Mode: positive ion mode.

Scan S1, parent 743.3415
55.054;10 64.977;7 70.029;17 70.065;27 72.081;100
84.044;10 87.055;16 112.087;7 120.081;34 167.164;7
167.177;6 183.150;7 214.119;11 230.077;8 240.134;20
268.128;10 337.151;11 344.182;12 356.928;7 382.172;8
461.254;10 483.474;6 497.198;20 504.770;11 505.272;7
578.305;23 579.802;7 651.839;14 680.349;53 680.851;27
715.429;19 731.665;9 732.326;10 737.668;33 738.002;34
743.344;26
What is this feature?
Small ions: 120.081 C8H10N+, 112.087 C5H10N3+, 87.055 C3H7N2O+, 84.044 C4H6NO+, 72.081 C4H10N+, 70.065 C4H8N+, 70.029 C3H4NO+, 55.054 C4H7+. Formula: undetermined. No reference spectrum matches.

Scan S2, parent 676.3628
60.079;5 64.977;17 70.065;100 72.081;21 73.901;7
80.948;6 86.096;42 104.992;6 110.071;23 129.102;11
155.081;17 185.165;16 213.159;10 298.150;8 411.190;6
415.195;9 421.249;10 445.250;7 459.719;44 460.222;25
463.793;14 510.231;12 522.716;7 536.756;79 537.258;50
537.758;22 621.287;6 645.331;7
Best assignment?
Small ions: 155.081 C7H11N2O2+, 129.102 C6H13N2O+, 110.071 C5H8N3+, 86.096 C5H12N+, 72.081 C4H10N+, 70.065 C4H8N+. Formula: undetermined. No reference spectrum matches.

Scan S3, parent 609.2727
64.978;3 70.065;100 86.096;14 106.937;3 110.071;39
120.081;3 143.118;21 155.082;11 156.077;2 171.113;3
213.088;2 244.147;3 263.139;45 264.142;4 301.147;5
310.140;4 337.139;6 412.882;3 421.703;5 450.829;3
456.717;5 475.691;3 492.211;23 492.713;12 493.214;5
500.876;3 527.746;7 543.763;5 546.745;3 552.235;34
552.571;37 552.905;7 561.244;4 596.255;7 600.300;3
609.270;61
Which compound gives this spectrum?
Small ions: 155.082 C7H11N2O2+, 143.118 C7H15N2O+, 110.071 C5H8N3+, 86.096 C5H12N+, 70.065 C4H8N+. Formula: undetermined. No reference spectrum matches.

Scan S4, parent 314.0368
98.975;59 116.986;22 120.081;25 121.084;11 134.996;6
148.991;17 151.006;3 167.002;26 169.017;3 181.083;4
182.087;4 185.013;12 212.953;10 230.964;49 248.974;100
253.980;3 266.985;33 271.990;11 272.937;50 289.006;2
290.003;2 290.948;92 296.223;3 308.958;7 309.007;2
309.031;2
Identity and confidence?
Neutral losses: C3H6 to 271.990. Formula: undetermined. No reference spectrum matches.

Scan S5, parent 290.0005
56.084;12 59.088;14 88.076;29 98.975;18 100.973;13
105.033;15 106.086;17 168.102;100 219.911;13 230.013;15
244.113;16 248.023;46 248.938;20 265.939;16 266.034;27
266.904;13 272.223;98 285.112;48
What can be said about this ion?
Small ions: 88.076 C4H10NO+. Formula: undetermined. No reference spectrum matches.

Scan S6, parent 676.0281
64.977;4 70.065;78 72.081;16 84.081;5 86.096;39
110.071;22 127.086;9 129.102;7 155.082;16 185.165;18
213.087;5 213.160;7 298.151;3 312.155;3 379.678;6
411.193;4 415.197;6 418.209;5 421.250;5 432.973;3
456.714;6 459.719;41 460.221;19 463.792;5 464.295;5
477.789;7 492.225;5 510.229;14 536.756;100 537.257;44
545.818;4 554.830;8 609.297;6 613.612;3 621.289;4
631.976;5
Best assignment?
Small ions: 155.082 C7H11N2O2+, 129.102 C6H13N2O+, 127.086 C6H11N2O+, 110.071 C5H8N3+, 86.096 C5H12N+, 72.081 C4H10N+, 70.065 C4H8N+. Formula: undetermined. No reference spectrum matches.

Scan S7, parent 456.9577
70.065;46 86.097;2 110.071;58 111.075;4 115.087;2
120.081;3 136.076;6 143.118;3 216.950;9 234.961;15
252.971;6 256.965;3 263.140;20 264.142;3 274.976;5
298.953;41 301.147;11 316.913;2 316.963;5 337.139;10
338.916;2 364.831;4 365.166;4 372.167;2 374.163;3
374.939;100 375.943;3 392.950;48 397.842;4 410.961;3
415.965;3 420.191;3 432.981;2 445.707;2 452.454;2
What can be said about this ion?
Small ions: 136.076 C8H10NO+, 110.071 C5H8N3+, 70.065 C4H8N+. Formula: undetermined. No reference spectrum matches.

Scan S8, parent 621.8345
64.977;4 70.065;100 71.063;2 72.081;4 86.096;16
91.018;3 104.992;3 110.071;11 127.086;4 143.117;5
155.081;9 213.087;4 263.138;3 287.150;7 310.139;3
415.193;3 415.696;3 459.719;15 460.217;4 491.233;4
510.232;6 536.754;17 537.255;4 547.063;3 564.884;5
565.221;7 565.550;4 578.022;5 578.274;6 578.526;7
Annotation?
Small ions: 155.081 C7H11N2O2+, 110.071 C5H8N3+, 86.096 C5H12N+, 70.065 C4H8N+. Formula: undetermined. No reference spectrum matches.

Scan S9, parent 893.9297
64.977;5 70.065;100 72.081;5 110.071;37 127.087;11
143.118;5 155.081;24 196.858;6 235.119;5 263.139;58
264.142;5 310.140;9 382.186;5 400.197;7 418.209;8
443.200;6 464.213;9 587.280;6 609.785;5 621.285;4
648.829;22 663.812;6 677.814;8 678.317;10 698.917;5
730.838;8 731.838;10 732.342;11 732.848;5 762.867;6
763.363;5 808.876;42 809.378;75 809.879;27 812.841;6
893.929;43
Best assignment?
Small ions: 155.081 C7H11N2O2+, 127.087 C6H11N2O+, 110.071 C5H8N3+, 70.065 C4H8N+. Formula: undetermined. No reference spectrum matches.

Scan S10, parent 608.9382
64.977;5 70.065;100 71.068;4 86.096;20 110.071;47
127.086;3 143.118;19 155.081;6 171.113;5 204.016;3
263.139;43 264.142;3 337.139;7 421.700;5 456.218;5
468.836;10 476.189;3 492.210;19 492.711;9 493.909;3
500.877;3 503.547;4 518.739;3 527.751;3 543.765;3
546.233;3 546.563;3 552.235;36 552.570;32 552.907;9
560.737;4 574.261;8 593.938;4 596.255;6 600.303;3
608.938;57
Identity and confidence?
Small ions: 171.113 C8H15N2O2+, 155.081 C7H11N2O2+, 143.118 C7H15N2O+, 110.071 C5H8N3+, 86.096 C5H12N+, 70.065 C4H8N+. Formula: undetermined. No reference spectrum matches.

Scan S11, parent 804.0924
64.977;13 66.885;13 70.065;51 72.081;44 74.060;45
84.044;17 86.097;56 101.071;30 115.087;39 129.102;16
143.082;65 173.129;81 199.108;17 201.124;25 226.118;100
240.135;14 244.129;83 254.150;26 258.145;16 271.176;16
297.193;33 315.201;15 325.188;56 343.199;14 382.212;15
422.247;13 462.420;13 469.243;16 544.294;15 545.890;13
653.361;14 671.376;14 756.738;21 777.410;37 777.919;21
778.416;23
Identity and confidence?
Small ions: 173.129 C8H17N2O2+, 143.082 C6H11N2O2+, 129.102 C6H13N2O+, 115.087 C5H11N2O+, 101.071 C4H9N2O+, 86.097 C5H12N+, 84.044 C4H6NO+, 74.060 C3H8NO+, 72.081 C4H10N+, 70.065 C4H8N+. Formula: undetermined. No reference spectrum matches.

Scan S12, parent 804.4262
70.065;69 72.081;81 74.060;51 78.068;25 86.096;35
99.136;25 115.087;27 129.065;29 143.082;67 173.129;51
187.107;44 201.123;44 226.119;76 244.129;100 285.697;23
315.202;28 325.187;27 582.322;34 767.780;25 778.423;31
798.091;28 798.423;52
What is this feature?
Small ions: 173.129 C8H17N2O2+, 143.082 C6H11N2O2+, 115.087 C5H11N2O+, 86.096 C5H12N+, 74.060 C3H8NO+, 72.081 C4H10N+, 70.065 C4H8N+. Formula: undetermined. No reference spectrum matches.

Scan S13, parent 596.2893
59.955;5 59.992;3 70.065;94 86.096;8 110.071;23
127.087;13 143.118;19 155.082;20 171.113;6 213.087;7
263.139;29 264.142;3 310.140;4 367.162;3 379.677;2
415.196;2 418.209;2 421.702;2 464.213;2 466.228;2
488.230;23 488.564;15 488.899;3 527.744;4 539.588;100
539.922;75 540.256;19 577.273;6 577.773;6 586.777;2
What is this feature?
Small ions: 171.113 C8H15N2O2+, 155.082 C7H11N2O2+, 143.118 C7H15N2O+, 127.087 C6H11N2O+, 110.071 C5H8N3+, 86.096 C5H12N+, 70.065 C4H8N+. Formula: undetermined. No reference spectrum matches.

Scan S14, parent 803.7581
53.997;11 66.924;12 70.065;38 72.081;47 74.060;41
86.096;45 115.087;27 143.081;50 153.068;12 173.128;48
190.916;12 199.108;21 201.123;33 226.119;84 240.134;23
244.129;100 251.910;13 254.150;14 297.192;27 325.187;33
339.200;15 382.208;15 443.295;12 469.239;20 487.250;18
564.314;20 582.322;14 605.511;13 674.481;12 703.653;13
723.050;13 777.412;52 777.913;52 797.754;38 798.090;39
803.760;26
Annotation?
Small ions: 173.128 C8H17N2O2+, 143.081 C6H11N2O2+, 115.087 C5H11N2O+, 86.096 C5H12N+, 74.060 C3H8NO+, 72.081 C4H10N+, 70.065 C4H8N+. Formula: undetermined. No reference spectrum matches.

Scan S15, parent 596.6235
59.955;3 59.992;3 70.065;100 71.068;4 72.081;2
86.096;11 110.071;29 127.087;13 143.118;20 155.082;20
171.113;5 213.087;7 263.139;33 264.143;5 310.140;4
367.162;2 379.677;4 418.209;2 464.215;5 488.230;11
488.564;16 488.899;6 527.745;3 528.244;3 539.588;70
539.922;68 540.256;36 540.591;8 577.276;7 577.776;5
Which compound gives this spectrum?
Small ions: 155.082 C7H11N2O2+, 143.118 C7H15N2O+, 127.087 C6H11N2O+, 110.071 C5H8N3+, 86.096 C5H12N+, 70.065 C4H8N+. Formula: undetermined. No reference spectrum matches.

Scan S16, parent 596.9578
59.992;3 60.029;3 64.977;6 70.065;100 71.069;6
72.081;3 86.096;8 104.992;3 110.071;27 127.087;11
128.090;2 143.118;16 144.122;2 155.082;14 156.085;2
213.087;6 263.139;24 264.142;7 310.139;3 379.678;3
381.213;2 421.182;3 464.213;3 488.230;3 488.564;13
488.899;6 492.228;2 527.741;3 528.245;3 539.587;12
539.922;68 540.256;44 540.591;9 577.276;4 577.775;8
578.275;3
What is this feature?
Small ions: 155.082 C7H11N2O2+, 143.118 C7H15N2O+, 127.087 C6H11N2O+, 110.071 C5H8N3+, 86.096 C5H12N+, 70.065 C4H8N+. Formula: undetermined. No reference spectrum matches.
